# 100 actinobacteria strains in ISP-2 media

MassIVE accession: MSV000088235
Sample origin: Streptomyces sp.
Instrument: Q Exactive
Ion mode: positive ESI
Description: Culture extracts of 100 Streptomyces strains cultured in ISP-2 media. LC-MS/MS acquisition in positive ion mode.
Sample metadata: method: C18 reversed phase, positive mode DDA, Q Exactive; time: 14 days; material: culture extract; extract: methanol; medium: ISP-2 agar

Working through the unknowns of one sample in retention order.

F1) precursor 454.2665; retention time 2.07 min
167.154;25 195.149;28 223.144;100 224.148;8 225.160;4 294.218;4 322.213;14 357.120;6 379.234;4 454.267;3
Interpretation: Ranked ion formulas (unconfirmed): C21H36N5O6+ 0.11. Fragments with one fitting formula: 167.154 C10H19N2+.

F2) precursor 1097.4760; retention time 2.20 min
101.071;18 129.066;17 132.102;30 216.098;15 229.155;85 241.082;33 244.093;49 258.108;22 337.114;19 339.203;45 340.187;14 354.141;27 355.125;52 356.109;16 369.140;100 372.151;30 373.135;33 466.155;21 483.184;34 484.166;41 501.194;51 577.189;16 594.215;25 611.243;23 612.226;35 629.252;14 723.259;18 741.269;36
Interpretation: Fragments with one fitting formula: 132.102 C6H14NO2+, 129.066 C5H9N2O2+, 101.071 C4H9N2O+.

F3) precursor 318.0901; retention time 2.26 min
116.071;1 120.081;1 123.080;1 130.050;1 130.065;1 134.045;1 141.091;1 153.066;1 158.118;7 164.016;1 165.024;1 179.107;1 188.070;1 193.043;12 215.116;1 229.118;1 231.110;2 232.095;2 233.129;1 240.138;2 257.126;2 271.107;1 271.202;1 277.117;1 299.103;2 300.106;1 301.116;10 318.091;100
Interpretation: Fragments with one fitting formula: 153.066 C7H9N2O2+, 130.065 C9H8N+, 130.050 C5H8NO3+, 120.081 C8H10N+, 116.071 C5H10NO2+.

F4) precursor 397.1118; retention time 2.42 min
116.071;12[C5H10NO2+] 129.102;2 130.050;3[C5H8NO3+] 155.031;13[C5H8NaO4+] 162.022;2 183.149;6 210.004;3 211.108;3[C10H15N2O3+] 211.144;2 225.015;2 229.155;13 233.128;3[C13H17N2O2+] 237.069;10 265.070;58[C12H10N4NaO2+] 266.073;4 266.113;8[C12H16N3O4+] 267.026;2 269.041;12[C13H10NaO5+] 279.085;12 293.041;10[C15H10NaO5+] 307.080;39[C14H12N4NaO3+ (loss of C3H6O3)] 308.083;4 337.091;3[C15H14N4NaO4+ (loss of C2H4O2)] 338.098;2 351.202;7 352.078;3 356.073;3 397.112;100[C17H18N4NaO6+ precursor]
Interpretation: Ion C17H18N4NaO6+, likely [M+Na]+ of C17H18N4O6; structure open. Likely class: Pteridines and derivatives. Another ion of the same compound would help confirm this. (p = 0.88)

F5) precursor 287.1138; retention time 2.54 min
116.071;12[C5H10NO2+] 123.080;1[C8H11O+] 128.107;1 144.102;4 172.087;1[C10H10N3+] 173.092;1 173.107;1[C11H13N2+] 216.077;1[C11H10N3O2+ (loss of C3H5NO)] 216.113;1[C12H14N3O+ (loss of C2HNO2)] 241.097;1 241.133;1 243.088;11[C12H11N4O2+ (loss of C2H4O)] 244.091;1 244.108;4[C13H14N3O2+ (loss of HNCO)] 268.116;1 269.103;1[C14H13N4O2+ (loss of H2O)] 287.114;100[C14H15N4O3+ precursor]
Interpretation: [M+H]+ of C14H14N4O3; best candidate, uncertain: 10-(2-hydroxyethyl)-7,8-dimethylbenzo[g]pteridine-2,4-dione, Cc1cc2nc3c(=O)[nH]c(=O)nc-3n(CCO)c2cc1C. (p = 0.66).
Candidates for C14H14N4O3 [M+H]+, with the chance of each: 10-(2-hydroxyethyl)-7,8-dimethylbenzo[g]pteridine-2,4-dione, Cc1cc2nc3c(=O)[nH]c(=O)nc-3n(CCO)c2cc1C, p=0.66; something else, p=0.34

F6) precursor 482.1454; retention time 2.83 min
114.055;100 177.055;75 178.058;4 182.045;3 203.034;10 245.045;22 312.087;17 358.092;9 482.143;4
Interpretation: Fragments with one fitting formula: 114.055 C5H8NO2+.

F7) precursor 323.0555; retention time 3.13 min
111.044;1 113.060;1 116.071;1 120.081;1 128.107;7 129.110;5 137.107;1 160.052;1 165.018;2[C8H5O4+] 208.097;1 209.100;2 223.076;1[C15H11O2+ (loss of C3O4)] 251.070;3[C16H11O3+ (loss of C2O3)] 260.118;1 265.105;1 267.065;4[C16H11O4+ (loss of C2O2)] 277.050;1[C17H9O4+ (loss of CH2O2)] 277.097;1 277.119;1 277.133;2 278.096;2 279.065;1[C17H11O4+ (loss of CO2)] 282.095;1 295.060;16[C17H11O5+ (loss of CO)] 296.064;1 305.045;17 306.048;2 323.055;100[C18H11O6+ precursor]
Interpretation: Ion C18H11O6+, likely [M+H]+ of C18H10O6; structure open. (p = 0.82)

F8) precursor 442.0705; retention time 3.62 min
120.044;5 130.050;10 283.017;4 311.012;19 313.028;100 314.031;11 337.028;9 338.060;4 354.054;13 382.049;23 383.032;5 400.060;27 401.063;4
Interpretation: Ranked ion formulas (unconfirmed): C20H16N3O7S+ 0.64. The first would be C20H15N3O7S as [M+H]+. Assuming C20H16N3O7S+: main product ions: 400.060 C18H14N3O6S+, 383.032 C18H11N2O6S+, 382.049 C18H12N3O5S+, 354.054 C17H12N3O4S+, 337.028 C17H9N2O4S+, 313.028 C15H9N2O4S+, 130.050 C5H8NO3+, 120.044 C7H6NO+. Losses from the precursor: C2H2O to 400.060, C2H4O2 to 382.049, C5H7NO3 to 313.028.

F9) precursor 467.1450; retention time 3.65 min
228.102;8[C14H14NO2+] 274.131;8 358.107;8[C22H16NO4+] 375.134;6[C22H19N2O4+ (loss of C2H4O4)] 385.118;11[C23H17N2O4+ (loss of CH6O4)] 386.102;33[C23H16NO5+ (loss of CH7NO3)] 387.105;5 393.145;11[C22H21N2O5+ (loss of C2H2O3)] 403.129;51[C23H19N2O5+ (loss of CH2O2 + H2O)] 404.113;100[C23H18NO6+ (loss of CH5NO2)] 405.116;17 421.139;58[C23H21N2O6+ (loss of CH2O2)] 422.143;10 431.124;8[C24H19N2O6+ (loss of 2 H2O)] 449.135;8[C24H21N2O7+ (loss of H2O)] 467.145;11[C24H23N2O8+ precursor]
Interpretation: Best ion formula, uncertain: C24H23N2O8+. (p = 0.57)

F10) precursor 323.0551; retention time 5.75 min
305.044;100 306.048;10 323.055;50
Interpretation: Best ion formula, uncertain: C18H11O6+. (p = 0.89)

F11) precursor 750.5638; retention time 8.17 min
109.101;9[C8H13+] 111.117;6[C8H15+] 123.080;3 123.117;4 156.042;4[C3H11NO4P+] 329.269;4 341.305;8[C21H41O3+] 355.320;8[C22H43O3+] 595.529;100[C37H71O5+] 596.533;20 609.545;62[C38H73O5+] 610.549;18
Interpretation: Best ion formula, uncertain: C40H81NO9P+. Likely class: Glycerophospholipids. (p = 0.74)
